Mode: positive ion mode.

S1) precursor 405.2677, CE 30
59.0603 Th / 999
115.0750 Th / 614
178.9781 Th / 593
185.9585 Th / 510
Ion formula probably C20H38NO7+. What was isolated is the M+1 isotope of that ion. The spectrum may be mixed. Eluted at 27.4 min.

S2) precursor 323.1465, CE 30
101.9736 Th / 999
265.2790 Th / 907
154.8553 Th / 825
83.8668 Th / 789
Ion formula C15H24NaO6+; adduct and structure open. This ion alone may not settle the call. Much of the strong signal is not assigned to this ion. The spectrum may be mixed. Eluted at 27.4 min.

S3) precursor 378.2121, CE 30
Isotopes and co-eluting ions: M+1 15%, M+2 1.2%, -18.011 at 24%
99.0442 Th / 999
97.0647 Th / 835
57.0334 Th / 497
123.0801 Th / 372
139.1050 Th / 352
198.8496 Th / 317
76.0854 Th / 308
Likely formula C17H28O8 ([M+NH4]+, ion C17H32NO8+). A better scan would help confirm this. Estimated probability 0.86. Eluted at 27.4 min.
Possible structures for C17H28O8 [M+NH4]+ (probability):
- C(OCC(COCC1CO1)(COCC1CO1)COCC1CO1)C1CO1, p=0.34
- CCC(=O)OCC(COC(=O)CC)(COC(=O)CC)COC(=O)CC, p=0.05
- none of these, p=0.61
Peaks:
- 57.0334 C3H5O+
- 97.0647 C6H9O+
- 99.0442 C5H7O2+
- 123.0801 C8H11O+

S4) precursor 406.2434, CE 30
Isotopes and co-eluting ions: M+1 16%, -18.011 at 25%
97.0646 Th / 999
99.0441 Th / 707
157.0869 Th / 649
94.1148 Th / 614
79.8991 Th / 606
Ion formula probably C19H36NO8+. Eluted at 27.4 min.

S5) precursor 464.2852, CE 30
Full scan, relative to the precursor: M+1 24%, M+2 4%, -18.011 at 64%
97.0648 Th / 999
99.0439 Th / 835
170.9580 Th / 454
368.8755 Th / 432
Likely formula C22H38O9 ([M+NH4]+, ion C22H42NO9+). A better scan would help confirm this. Estimated probability 0.71. Eluted at 27.4 min.
Peaks:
- 97.0648 C6H9O+
- 99.0439 C5H7O2+

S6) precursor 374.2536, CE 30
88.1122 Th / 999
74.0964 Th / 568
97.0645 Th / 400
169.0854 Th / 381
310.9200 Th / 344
Ion formula probably C19H36NO6+. A better scan would help confirm this. Estimated probability 0.88. The spectrum may be mixed. Eluted at 27.4 min.
Peaks:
- 74.0964 C4H12N+
- 88.1122 C5H14N+
- 97.0645 C6H9O+
- 169.0854 C9H13O3+

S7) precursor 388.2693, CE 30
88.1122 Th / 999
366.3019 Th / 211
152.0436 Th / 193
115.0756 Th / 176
Ion formula probably C20H38NO6+. A better scan would help confirm this. Estimated probability 0.88. The spectrum may be mixed. Eluted at 27.4 min.
Peaks:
- 88.1122 C5H14N+
- 115.0756 C6H11O2+

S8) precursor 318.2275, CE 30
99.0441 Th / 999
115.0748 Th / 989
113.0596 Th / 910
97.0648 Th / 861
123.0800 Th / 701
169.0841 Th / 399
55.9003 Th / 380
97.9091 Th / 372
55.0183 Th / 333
Ion formula probably C16H32NO5+. Estimated probability 0.70. The spectrum may be mixed. Eluted at 27.4 min.
Peaks:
- 55.0183 C3H3O+
- 97.0648 C6H9O+
- 99.0441 C5H7O2+
- 113.0596 C6H9O2+
- 115.0748 C6H11O2+
- 123.0800 C8H11O+

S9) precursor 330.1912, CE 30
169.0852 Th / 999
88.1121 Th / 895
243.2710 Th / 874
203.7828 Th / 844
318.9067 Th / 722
Ion formula C16H28NO6+; adduct and structure open. A better scan would help confirm this. Much of the strong signal is not assigned to this ion. The spectrum may be mixed. Eluted at 27.4 min.

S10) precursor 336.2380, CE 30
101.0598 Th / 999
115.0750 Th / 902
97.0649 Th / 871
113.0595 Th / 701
Likely formula C16H30O6 ([M+NH4]+, ion C16H34NO6+). Estimated probability 0.74. The spectrum may be mixed. Eluted at 27.4 min.
Peaks:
- 97.0649 C6H9O+
- 101.0598 C5H9O2+
- 113.0595 C6H9O2+
- 115.0750 C6H11O2+

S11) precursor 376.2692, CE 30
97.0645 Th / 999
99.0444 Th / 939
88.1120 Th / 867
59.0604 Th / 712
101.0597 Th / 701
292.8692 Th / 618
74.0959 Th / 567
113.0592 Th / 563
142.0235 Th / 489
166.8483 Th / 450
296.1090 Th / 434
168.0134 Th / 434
Ion formula probably C19H38NO6+. A better scan would help confirm this. Estimated probability 0.77. The spectrum may be mixed. Eluted at 27.4 min.
Peaks:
- 74.0959 C4H12N+
- 88.1120 C5H14N+
- 97.0645 C6H9O+
- 99.0444 C5H7O2+
- 101.0597 C5H9O2+
- 113.0592 C6H9O2+

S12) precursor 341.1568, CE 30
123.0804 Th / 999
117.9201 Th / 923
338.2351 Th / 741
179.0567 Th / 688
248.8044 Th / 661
Ion formula C15H26NaO7+; adduct and structure open. This ion alone may not settle the call. Much of the strong signal is not assigned to this ion. The spectrum may be mixed. Eluted at 27.4 min.

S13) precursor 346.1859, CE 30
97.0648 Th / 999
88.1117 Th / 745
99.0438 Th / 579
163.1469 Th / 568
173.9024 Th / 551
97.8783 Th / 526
Ion formula probably C16H28NO7+. Estimated probability 0.69. The spectrum may be mixed. Eluted at 27.4 min.
Peaks:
- 88.1117 C5H14N+
- 97.0648 C6H9O+
- 99.0438 C5H7O2+
- 163.1469 C12H19+

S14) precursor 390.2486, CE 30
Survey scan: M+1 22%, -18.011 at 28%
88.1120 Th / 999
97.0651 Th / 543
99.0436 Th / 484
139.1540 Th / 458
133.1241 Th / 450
Ion formula probably C19H36NO7+. A better scan would help confirm this. Estimated probability 0.86. Eluted at 27.4 min.
Peaks:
- 88.1120 C5H14N+
- 97.0651 C6H9O+
- 99.0436 C5H7O2+

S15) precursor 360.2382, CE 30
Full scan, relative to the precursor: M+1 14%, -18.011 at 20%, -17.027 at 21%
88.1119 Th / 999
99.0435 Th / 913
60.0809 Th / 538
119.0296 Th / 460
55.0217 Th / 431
Ion formula probably C18H34NO6+. A better scan would help confirm this. Estimated probability 0.89. Eluted at 27.4 min.
Peaks:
- 60.0809 C3H10N+
- 88.1119 C5H14N+
- 99.0435 C5H7O2+

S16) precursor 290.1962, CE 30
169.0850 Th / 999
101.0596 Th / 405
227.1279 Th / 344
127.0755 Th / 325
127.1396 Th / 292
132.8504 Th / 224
Likely formula C14H24O5 ([M+NH4]+, ion C14H28NO5+). Much of the strong signal is not assigned to this ion. The spectrum may be mixed. Eluted at 27.4 min.

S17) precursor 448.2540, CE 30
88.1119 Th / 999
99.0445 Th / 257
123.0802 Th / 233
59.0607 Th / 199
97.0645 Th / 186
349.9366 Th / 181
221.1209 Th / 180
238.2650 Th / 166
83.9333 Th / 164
By mass alone: 123.0802 C8H11O+, 97.0645 C6H9O+, 88.1119 C5H14N+, 59.0607 C2H7N2+. The spectrum may be mixed. Eluted at 27.4 min.

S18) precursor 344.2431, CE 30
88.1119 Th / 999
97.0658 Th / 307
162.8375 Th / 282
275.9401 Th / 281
Ion formula probably C18H34NO5+. Estimated probability 0.71. The spectrum may be mixed. Eluted at 27.4 min.
Peaks:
- 88.1119 C5H14N+

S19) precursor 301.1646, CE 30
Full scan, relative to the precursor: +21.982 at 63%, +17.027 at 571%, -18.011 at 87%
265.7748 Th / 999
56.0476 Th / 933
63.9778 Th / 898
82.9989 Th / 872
Ion formula probably C15H25O6+. A better scan would help confirm this. Eluted at 27.5 min.

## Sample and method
Organism: Caenorhabditis elegans
MS platform: Thermo Orbitrap ID-X Tribrid
Time: day 1 adult
Material: whole worms (day 1 adults)
Method: positive mode lipidomics, C18
Genotype: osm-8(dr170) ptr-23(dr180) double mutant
Medium: NGM plates with OP50, 51 mM NaCl
Sample metadata: sample source: C.Elegans tissue
Project: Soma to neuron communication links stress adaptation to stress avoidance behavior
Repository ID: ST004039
